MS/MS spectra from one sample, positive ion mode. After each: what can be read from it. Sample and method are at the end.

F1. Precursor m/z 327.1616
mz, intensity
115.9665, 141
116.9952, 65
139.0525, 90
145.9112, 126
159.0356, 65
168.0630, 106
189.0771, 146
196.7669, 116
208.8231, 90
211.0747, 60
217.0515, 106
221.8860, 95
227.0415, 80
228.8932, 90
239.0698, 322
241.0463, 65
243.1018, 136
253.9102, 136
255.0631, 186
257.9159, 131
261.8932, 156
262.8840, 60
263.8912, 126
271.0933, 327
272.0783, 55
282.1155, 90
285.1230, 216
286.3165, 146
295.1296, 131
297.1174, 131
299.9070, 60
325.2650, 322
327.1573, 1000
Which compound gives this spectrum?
Composition C20H23O4+; not identified further. This scan alone may not settle the call. Much of the strong signal is not assigned to this ion. RT = 578 s

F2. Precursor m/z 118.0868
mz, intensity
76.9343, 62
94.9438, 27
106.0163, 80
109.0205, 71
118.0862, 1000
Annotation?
Ion formula probably C5H12NO2+. RT = 600 s

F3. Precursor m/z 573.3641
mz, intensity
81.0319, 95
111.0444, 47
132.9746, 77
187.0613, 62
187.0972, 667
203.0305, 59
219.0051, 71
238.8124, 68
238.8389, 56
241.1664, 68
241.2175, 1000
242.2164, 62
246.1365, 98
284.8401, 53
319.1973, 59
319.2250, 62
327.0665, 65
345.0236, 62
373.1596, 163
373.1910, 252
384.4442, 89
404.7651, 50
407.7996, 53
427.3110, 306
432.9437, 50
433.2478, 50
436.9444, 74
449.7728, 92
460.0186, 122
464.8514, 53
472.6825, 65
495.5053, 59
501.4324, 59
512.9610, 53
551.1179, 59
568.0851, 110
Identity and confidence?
Main product ions: 319.2250 C20H31O3+, 241.2175 C15H29O2+, 187.0972 C9H15O4+, 187.0613 C8H11O5+. Ion formula probably C30H53O10+. RT = 582 s

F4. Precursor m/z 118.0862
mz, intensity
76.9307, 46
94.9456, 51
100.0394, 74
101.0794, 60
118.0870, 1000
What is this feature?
Composition C5H12NO2+; not identified further. RT = 579 s

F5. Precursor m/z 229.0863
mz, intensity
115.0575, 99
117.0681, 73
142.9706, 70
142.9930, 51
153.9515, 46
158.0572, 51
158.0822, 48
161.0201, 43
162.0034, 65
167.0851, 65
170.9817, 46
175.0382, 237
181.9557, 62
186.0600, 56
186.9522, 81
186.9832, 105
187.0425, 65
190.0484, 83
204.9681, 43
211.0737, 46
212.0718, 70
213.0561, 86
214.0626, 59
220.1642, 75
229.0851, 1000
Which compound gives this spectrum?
Assigned ions: 213.0561 C13H9O3+, 211.0737 C14H11O2+, 175.0382 C10H7O3+, 167.0851 C13H11+. Composition C14H13O3+; not identified further. RT = 595 s

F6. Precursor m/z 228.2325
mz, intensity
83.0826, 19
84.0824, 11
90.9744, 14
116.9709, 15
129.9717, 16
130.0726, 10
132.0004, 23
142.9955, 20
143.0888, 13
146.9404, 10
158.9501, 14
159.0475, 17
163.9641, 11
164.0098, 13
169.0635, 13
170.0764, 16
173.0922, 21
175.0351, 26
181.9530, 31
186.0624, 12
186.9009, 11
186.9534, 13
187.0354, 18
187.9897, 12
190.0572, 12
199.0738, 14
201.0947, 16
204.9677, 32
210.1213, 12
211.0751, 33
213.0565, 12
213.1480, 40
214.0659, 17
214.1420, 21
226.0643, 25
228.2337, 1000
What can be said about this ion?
Ion formula probably C14H30NO+. This scan alone may not settle the call. RT = 571 s

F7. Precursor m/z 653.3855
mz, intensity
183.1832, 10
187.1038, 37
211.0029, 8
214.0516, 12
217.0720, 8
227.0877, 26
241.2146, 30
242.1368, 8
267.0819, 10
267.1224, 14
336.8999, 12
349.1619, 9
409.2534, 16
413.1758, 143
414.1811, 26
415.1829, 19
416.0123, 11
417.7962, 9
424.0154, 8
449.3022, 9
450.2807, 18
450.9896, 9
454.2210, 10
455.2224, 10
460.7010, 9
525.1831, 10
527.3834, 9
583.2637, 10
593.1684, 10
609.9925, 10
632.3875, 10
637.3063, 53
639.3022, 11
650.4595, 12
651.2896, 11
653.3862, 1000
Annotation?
Ion C33H58NaO11+, likely [M+Na]+ of C33H58O11; structure open. This scan alone may not settle the call. RT = 601 s

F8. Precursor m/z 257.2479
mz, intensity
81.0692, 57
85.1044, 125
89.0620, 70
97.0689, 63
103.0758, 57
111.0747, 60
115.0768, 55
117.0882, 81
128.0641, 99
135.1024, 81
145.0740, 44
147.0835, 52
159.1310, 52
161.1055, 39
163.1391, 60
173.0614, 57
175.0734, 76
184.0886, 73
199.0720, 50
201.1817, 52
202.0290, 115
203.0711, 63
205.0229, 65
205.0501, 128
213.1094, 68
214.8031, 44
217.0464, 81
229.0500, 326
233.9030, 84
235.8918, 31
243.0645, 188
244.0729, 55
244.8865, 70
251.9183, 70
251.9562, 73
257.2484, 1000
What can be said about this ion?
Ion formula probably C16H33O2+. This scan alone may not settle the call. RT = 605 s

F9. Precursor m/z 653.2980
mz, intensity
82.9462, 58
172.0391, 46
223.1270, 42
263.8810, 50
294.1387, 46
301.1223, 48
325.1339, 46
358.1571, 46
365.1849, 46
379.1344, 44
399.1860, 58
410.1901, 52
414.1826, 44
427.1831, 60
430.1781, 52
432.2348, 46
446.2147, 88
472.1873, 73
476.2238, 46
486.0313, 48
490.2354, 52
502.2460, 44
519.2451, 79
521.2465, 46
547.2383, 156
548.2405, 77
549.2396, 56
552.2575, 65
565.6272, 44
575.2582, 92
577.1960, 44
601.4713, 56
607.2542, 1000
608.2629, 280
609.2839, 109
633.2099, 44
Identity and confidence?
Losses from the precursor: C2H6O to 607.2542. Peaks explained: 607.2542 C35H35N4O6+, 575.2582 C36H35N2O5+, 549.2396 C34H33N2O5+, 519.2451 C30H35N2O6+. Ion formula probably C37H41N4O7+. Class: Tetrapyrroles and derivatives. RT = 568 s

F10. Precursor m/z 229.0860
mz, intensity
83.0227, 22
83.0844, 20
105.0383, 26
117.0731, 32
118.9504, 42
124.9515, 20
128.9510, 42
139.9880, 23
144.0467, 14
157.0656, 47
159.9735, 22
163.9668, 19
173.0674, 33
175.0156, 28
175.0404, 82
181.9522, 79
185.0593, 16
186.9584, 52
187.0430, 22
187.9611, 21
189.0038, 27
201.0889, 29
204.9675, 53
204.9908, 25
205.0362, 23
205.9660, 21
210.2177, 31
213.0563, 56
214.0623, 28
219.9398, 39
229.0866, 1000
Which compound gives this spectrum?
Assigned ions: 213.0563 C13H9O3+, 175.0404 C10H7O3+. Ion formula probably C14H13O3+. RT = 567 s

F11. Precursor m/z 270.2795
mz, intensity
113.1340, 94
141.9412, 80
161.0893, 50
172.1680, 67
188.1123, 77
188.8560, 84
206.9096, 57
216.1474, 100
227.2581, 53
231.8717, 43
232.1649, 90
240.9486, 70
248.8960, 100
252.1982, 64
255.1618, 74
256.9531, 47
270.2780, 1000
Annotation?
Ion formula probably C17H36NO+. This scan alone may not settle the call. RT = 605 s

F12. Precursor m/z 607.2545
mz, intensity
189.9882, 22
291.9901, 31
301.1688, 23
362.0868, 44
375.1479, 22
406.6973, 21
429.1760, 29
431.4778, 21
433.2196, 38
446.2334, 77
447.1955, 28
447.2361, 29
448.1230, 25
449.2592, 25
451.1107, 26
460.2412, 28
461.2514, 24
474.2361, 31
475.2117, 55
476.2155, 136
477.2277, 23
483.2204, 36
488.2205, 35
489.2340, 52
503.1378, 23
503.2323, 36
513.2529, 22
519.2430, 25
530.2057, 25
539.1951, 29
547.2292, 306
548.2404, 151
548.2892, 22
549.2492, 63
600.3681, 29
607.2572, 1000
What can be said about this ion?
Losses from the precursor: C2H4O2 to 547.2292, C5H8O4 to 475.2117. RT = 567 s

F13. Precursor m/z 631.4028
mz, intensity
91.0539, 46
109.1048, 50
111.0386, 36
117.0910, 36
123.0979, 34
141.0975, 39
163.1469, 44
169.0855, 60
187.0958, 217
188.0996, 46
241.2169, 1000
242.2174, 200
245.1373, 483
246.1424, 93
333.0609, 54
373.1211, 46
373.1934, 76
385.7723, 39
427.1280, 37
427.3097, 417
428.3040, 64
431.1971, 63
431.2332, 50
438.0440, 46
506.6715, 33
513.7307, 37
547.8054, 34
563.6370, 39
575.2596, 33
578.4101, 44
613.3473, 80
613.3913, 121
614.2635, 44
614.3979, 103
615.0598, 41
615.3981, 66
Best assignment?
Losses from the precursor: H2O to 613.3913. Ion C33H59O11+, likely [M+H]+ of C33H58O11; structure open. Another ion of the same compound would help confirm this. RT = 601 s

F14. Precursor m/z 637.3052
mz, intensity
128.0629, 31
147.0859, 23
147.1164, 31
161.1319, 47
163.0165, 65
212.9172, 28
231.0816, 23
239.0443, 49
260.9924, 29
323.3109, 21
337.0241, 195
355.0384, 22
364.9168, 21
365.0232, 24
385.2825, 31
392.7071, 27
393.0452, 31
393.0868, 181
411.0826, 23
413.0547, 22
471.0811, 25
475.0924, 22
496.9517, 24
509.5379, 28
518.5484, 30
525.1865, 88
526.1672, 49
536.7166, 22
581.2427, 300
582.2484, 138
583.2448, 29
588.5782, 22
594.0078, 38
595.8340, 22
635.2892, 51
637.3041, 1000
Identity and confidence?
Losses from the precursor: C4H8 to 581.2427. Ion formula probably C23H46N6NaO13+. This scan alone may not settle the call. RT = 600 s

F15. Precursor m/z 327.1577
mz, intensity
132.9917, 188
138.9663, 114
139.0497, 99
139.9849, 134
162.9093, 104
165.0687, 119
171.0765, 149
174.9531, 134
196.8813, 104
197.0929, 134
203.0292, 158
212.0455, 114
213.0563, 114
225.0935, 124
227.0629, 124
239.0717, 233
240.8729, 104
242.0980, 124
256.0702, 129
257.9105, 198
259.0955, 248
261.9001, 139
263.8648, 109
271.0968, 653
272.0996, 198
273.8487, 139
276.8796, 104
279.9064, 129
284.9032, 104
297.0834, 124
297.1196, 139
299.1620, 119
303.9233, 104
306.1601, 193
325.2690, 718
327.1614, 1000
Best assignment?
Losses from the precursor: CO to 299.1620, C4H8 to 271.0968, C5H8 to 259.0955. Ion formula probably C20H23O4+. This scan alone may not settle the call. Much of the strong signal is not assigned to this ion. RT = 579 s

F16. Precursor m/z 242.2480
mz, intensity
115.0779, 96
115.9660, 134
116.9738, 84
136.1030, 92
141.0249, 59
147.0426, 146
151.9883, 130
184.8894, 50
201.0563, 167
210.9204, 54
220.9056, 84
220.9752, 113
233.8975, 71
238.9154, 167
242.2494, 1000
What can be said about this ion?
Ion formula probably C15H32NO+. This scan alone may not settle the call. RT = 598 s

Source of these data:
Species: Citrus sinensis
MS platform: maXis 4G
Preparation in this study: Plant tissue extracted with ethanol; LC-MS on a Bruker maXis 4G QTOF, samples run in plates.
Run details: health: Sick; genotype: rootstock: Swingle; material: Budwood; strain: Valencia; hlb disease rating: 3
Title: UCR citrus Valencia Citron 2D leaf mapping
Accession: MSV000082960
